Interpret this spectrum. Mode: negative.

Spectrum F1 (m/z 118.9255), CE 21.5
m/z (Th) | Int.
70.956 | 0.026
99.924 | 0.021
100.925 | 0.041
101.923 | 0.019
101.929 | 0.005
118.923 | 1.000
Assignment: Likely inorganic or metal-containing ion. (p = 0.80). Observed at 179 s.

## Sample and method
Sample origin: Solanum lycopersicum
Mass spectrometer: Thermo Q Exactive Plus Orbitrap
Preparation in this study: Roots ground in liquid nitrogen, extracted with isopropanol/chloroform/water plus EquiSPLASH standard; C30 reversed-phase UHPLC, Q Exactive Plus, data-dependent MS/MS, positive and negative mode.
Method: C30 reversed phase, negative mode
Material: roots
Treatment: control (no waterlogging)
Extract: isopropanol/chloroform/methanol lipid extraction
Strain: Moneymaker
Data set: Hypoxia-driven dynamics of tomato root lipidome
